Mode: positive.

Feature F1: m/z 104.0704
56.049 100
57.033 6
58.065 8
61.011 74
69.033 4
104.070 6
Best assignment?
Ion C4H10NO2+, likely [M+H]+ of C4H9NO2; structure open. Retention 1129 s. CE 50.
Annotated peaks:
56.049 C3H6N+ (CH4O2 lost)
57.033 C3H5O+ (CH5NO lost)
58.065 C3H8N+ (CH2O2 lost)
69.033 C4H5O+ (H2O + NH3 lost)
104.070 C4H10NO2+ (precursor)
Candidates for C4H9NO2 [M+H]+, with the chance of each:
(3-aminooxetan-3-yl)methanol, NC1(CO)COC1 11%
none of these 89%

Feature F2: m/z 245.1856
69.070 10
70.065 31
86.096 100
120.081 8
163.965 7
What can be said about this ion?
[M+H]+ of C12H24N2O3; a weak lead is H-Leu-Ile-OH, CCC(C)C(NC(=O)C(N)CC(C)C)C(=O)O or something close to it. Retention 1129 s. CE 50.
Annotated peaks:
69.070 C5H9+ (C7H16N2O3 lost)
70.065 C4H8N+ (C8H17NO3 lost)
86.096 C5H12N+ (C7H13NO3 lost)
120.081 C8H10N+ (C4H15NO3 lost)

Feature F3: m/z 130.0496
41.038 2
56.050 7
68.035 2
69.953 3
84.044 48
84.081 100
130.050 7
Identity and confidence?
Ion formula C5H8NO3+; adduct and structure open. Some main peaks are unassigned, so the spectrum may be mixed. The spectrum may be mixed. Retention 1129 s. CE 50.

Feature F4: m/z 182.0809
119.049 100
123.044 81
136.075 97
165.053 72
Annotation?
[M+H]+ of C9H11NO3; a weak lead is Tyrosine, NC(Cc1ccc(O)cc1)C(=O)O or something close to it. Retention 1129 s. CE 50.
Annotated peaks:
119.049 C8H7O+ (CH5NO2 lost)
123.044 C7H7O2+ (C2H5NO lost)
136.075 C8H10NO+ (CH2O2 lost)
Candidates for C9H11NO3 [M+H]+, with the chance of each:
Tyrosine, NC(Cc1ccc(O)cc1)C(=O)O 43%
o-Tyrosine, NC(Cc1ccccc1O)C(=O)O 6%
2-amino-3-(3,4-dihydroxyphenyl)propanal, NC(C=O)Cc1ccc(O)c(O)c1 3%
none of these 48%

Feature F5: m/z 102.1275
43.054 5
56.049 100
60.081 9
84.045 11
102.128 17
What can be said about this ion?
Ion formula C6H16N+; adduct and structure open. The spectrum may be mixed. Retention 1130 s. CE 50.

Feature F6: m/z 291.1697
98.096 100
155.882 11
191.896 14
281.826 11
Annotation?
Ion C16H23N2O3+, likely [M+H]+ of C16H22N2O3; structure open. Retention 1130 s. CE 50.
Annotated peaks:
98.096 C6H12N+ (C10H11NO3 lost)
Candidates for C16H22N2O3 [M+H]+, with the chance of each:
ethyl piperidinoacetylaminobenzoate, CCOC(=O)c1ccc(NC(=O)CN2CCCCC2)cc1 43%
none of these 57%

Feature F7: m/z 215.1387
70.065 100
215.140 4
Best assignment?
[M+H]+ of C10H18N2O3; probably H-Pro-Val-OH, CC(C)C(NC(=O)C1CCCN1)C(=O)O or a near isomer. Class: Carboxylic acids and derivatives. Retention 1130 s. CE 50.
Annotated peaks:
70.065 C4H8N+ (C6H11NO3 lost)
215.140 C10H19N2O3+ (precursor)
Candidates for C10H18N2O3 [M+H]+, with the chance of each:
H-Pro-Val-OH, CC(C)C(NC(=O)C1CCCN1)C(=O)O 77%
none of these 23%

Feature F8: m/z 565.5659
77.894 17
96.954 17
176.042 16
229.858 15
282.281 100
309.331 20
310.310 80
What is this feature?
Ion formula C36H73N2O2+; adduct and structure open. A better scan would help confirm this. Retention 1131 s. CE 50.

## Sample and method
Organism: Escherichia coli
Mass spectrometer: Thermo Orbitrap Exploris 240
Material: culture supernatant
Dose: 4x MIC
Time: 4 h
Strain: clinical isolate
Data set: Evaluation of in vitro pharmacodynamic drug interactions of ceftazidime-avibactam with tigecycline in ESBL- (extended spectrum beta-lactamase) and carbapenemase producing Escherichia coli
